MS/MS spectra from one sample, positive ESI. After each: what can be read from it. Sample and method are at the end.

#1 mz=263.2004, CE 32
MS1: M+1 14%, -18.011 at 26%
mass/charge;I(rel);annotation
245.1916;252;
235.1485;431;
227.1803;295;C17H23+
221.1318;984;
207.1158;1000;
195.1160;460;
193.0983;305;
181.0965;415;
149.1319;234;C11H17+
149.0964;217;C10H13O+
145.1013;258;C11H13+
135.1167;402;C10H15+
131.0859;242;C10H11+
121.1015;514;C9H13+
107.0858;306;C8H11+
95.0856;495;C7H11+
93.0699;334;C7H9+
81.0701;415;C6H9+
Tentative composition C17H27O2+. Eluted at 9.0 min.

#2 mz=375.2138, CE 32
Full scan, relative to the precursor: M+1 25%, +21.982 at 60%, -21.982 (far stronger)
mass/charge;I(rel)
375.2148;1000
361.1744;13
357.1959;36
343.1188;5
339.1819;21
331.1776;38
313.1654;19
Tentative composition C20H32NaO5+. This ion alone may not settle the call. Eluted at 9.0 min.

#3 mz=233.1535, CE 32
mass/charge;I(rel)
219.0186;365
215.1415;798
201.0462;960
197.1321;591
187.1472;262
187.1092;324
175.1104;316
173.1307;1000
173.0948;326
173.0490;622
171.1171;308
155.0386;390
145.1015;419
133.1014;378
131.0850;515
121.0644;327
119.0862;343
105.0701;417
Mass differences fit 2 H2O to 197.1321. Fragments with one fitting formula: 171.1171 C13H15+, 145.1015 C11H13+, 133.1014 C10H13+, 119.0862 C9H11+, 105.0701 C8H9+. No confident formula. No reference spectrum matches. The spectrum may be mixed. Eluted at 9.0 min.

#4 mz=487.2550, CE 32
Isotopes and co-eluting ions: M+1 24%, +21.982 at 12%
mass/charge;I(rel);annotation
487.2542;46;C25H35N4O6+ precursor
469.2440;242;C25H33N4O5+
451.2349;102;C25H31N4O4+
315.1954;70;C20H27O3+
297.1848;80;C20H25O2+
213.1264;47;
137.0459;1000;C5H5N4O+
81.0699;42;C6H9+
Ion C25H35N4O6+, likely [M+H]+ of C25H34N4O6; structure open. Eluted at 9.0 min.

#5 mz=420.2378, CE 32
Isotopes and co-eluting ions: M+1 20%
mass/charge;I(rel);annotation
420.2379;1000;C23H34NO6+ precursor
403.1172;57;
402.2318;28;
402.1209;43;
374.2353;21;
294.1713;22;
293.1623;57;C16H23NO4+•
248.1664;14;
235.1205;22;C13H17NO3+•
234.1134;24;C13H16NO3+
222.1121;14;C12H16NO3+
221.1049;25;C12H15NO3+•
220.0981;27;
208.0970;115;C11H14NO3+
204.1387;40;C13H18NO+
195.0892;37;C10H13NO3+•
147.1040;14;C10H13N+•
120.0809;22;C8H10N+
Tentative composition C23H34NO6+. Eluted at 9.1 min.

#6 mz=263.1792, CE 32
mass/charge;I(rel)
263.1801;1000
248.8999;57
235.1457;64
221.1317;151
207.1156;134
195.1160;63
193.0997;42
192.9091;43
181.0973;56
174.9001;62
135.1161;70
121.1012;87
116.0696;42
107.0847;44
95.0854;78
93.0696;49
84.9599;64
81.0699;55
Mass differences fit C3H6 to 221.1317, C5H8 to 195.1160. Fragments with one fitting formula: 93.0696 C7H9+, 81.0699 C6H9+. No confident formula. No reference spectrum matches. The spectrum may be mixed. Eluted at 9.1 min.

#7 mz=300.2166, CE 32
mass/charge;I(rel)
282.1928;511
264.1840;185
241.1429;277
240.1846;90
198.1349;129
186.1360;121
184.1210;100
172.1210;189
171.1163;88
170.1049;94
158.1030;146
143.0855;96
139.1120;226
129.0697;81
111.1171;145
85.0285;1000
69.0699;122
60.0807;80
Fragments with one fitting formula: 139.1120 C9H15O+, 111.1171 C8H15+, 85.0285 C4H5O2+, 69.0699 C5H9+, 60.0807 C3H10N+. Commonly read as 85.0285 (the acylcarnitine marker), though other structures fit. No confident formula. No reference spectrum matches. The spectrum may be mixed. Eluted at 9.1 min.

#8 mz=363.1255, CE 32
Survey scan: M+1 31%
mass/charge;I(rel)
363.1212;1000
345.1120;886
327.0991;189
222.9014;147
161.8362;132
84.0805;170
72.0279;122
Likely iron adduct ion: FeC15H30NO3Cl+. A better scan would help confirm this. Eluted at 9.1 min.

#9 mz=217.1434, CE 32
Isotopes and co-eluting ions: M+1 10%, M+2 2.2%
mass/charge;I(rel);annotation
203.1279;695;C10H19O4+
203.0177;89;
202.9647;136;
189.0217;217;
186.9683;69;
185.1171;72;C10H17O3+
157.1246;97;
153.0910;206;C9H13O2+
135.0804;213;C9H11O+
125.0962;1000;C8H13O+
107.0857;223;C8H11+
99.0806;259;C6H11O+
97.1013;561;C7H13+
93.0704;47;C7H9+
83.0855;169;C6H11+
70.9583;48;
67.0546;47;C5H7+
55.0546;103;C4H7+
[M+H]+ of C11H20O4; best candidate, uncertain: Dimethyl azelate, COC(=O)CCCCCCCC(=O)OC. Class: Fatty Acyls. Eluted at 9.1 min.
Structure candidates for C11H20O4 [M+H]+, most likely first: Dimethyl azelate, COC(=O)CCCCCCCC(=O)OC (60%); 10-Methoxy-10-oxodecanoic acid, COC(=O)CCCCCCCCC(=O)O (4%); other (36%)

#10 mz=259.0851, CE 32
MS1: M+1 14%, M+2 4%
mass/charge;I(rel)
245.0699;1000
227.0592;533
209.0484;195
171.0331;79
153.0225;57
Likely metal adduct ion. Eluted at 9.1 min.

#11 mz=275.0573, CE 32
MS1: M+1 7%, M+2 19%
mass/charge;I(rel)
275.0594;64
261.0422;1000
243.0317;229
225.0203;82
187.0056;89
Mass differences fit CH4O to 243.0317. Candidate ion formulas, none certain: C10H12N4NaO2S+, score 0.14. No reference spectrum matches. Eluted at 9.1 min.

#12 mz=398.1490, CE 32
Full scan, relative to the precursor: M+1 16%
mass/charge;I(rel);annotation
398.1487;450;C16H24N5O5S+ precursor
266.1068;1000;C11H16N5OS+
248.0970;116;C11H14N5S+
231.0696;50;
182.0495;584;C6H8N5S+
[M+H]+ of C16H23N5O5S, probably 2-Methylthioribosyl-trans-zeatin, CSc1nc(NCC=C(C)CO)c2ncn(C3OC(CO)C(O)C3O)c2n1. Eluted at 9.1 min.
Structure candidates for C16H23N5O5S [M+H]+, most likely first: 2-Methylthioribosyl-trans-zeatin, CSc1nc(NCC=C(C)CO)c2ncn(C3OC(CO)C(O)C3O)c2n1 (71%); other (29%)

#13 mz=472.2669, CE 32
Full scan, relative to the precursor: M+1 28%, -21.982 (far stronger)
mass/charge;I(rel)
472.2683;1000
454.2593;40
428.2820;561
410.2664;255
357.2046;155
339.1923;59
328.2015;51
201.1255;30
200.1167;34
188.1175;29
Ion formula C25H39NNaO6+; adduct and structure open. This ion alone may not settle the call. Eluted at 9.1 min.

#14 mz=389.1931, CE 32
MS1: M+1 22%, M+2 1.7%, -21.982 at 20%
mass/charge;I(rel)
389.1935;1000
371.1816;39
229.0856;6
Tentative composition C20H30NaO6+. Eluted at 9.1 min.

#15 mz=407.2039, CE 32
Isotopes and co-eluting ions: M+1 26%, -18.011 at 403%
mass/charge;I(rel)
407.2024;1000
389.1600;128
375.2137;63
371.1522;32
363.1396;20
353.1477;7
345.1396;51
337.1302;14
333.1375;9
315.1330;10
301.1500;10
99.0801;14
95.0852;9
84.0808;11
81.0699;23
Tentative composition C20H32NaO7+. This ion alone may not settle the call. Eluted at 9.1 min.

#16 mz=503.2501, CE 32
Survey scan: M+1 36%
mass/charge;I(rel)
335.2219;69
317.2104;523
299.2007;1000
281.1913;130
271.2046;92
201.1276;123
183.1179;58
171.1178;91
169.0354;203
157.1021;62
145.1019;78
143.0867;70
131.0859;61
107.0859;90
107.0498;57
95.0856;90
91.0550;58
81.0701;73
Fragments with one fitting formula: 131.0859 C10H11+, 107.0859 C8H11+, 107.0498 C7H7O+, 95.0856 C7H11+, 81.0701 C6H9+. No confident formula. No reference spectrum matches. Eluted at 9.1 min.

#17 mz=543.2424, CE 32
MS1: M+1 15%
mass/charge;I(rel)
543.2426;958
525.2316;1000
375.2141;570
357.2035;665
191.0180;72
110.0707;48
Mass differences fit H2O to 525.2316. Candidate ion formulas, none certain: C25H36N4NaO8+, score 0.54. If right, neutral C25H36N4O8, [M+Na]+. Assuming C25H36N4NaO8+: main product ions: 525.2316 C25H34N4NaO7+, 110.0707 C5H8N3+. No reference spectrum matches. Eluted at 9.1 min.

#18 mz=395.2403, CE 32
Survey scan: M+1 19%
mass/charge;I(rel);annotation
395.2410;1000;C20H36NaO6+ precursor
377.2301;187;C20H34NaO5+
Ion formula C20H36NaO6+; adduct and structure open. Eluted at 9.2 min.

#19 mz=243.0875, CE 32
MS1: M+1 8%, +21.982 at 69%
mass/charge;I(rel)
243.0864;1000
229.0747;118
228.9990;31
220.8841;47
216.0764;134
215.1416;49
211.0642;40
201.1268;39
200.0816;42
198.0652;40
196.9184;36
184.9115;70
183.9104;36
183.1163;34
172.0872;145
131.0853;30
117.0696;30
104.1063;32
[M+H]+ of C12H10N4O2; best candidate, uncertain: lumichrome, Cc1cc2nc3[nH]c(=O)[nH]c(=O)c3nc2cc1C. Eluted at 9.2 min.

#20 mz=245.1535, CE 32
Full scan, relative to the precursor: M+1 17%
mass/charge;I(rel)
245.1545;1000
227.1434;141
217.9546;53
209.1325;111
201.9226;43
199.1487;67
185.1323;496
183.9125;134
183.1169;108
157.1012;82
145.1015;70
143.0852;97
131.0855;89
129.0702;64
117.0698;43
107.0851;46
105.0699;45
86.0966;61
Mass differences fit H2O to 227.1434, 2 H2O to 209.1325, CH2O2 to 199.1487, C2H4O2 to 185.1323. Fragments with one fitting formula: 157.1012 C12H13+, 145.1015 C11H13+, 143.0852 C11H11+, 131.0855 C10H11+, 129.0702 C10H9+, 117.0698 C9H9+, 107.0851 C8H11+, 105.0699 C8H9+, 86.0966 C5H12N+. No confident formula. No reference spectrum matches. Eluted at 9.2 min.

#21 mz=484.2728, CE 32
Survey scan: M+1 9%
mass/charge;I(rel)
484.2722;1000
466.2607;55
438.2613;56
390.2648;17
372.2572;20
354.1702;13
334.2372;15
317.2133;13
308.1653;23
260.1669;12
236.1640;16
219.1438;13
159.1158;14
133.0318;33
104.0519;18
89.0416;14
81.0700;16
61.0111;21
Tentative composition C25H42NO6S+. A better scan would help confirm this. Eluted at 9.2 min.

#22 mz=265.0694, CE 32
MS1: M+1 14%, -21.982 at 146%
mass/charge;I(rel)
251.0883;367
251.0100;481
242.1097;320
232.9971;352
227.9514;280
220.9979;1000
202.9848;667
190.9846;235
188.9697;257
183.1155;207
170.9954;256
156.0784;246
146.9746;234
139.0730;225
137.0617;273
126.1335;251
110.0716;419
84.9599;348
Ion formula C12H10N4NaO2+; adduct and structure open. This ion alone may not settle the call. Much of the strong signal is not assigned to this ion. Eluted at 9.2 min.

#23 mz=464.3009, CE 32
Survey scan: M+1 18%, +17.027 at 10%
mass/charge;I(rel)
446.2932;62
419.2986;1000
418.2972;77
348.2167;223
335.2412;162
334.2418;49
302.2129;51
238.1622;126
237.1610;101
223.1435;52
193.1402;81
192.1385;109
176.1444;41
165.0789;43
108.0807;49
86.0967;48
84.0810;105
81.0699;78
Ion formula C26H42NO6+; adduct and structure open. A better scan would help confirm this. Eluted at 9.2 min.

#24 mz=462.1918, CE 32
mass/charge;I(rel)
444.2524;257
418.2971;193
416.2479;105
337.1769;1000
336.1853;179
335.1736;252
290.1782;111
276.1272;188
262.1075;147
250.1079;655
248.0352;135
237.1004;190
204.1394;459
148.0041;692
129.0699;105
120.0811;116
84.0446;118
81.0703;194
Fragments with one fitting formula: 129.0699 C10H9+, 120.0811 C8H10N+, 84.0446 C4H6NO+, 81.0703 C6H9+. Candidate ion formulas, none certain: C25H30ClN3NaO2+, score 0.21. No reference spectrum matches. The spectrum may be mixed. Eluted at 9.2 min.

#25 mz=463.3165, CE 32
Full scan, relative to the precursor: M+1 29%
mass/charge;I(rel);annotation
463.3168;1000;C26H43N2O5+ precursor
418.2952;297;C25H40NO4+
334.2380;55;C20H32NO3+
237.1598;64;C13H21N2O2+
223.1444;24;C12H19N2O2+
192.1386;47;C12H18NO+
178.1236;15;C11H16NO+
108.0812;13;C7H10N+
84.0809;28;C5H10N+
Tentative composition C26H43N2O5+. Eluted at 9.2 min.

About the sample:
Sample origin: Homo sapiens
Mass spectrometer: Thermo Q Exactive HF-X Orbitrap
Clinical group: normal semen quality
Material: seminal plasma
Birth outcome: Not-live birth
Sample: chromatography: Reversed phase; Acquity UPLC HSS T3 C18 (100 x 2.1mm, 1.8um); seminal quality: NSQ
Study: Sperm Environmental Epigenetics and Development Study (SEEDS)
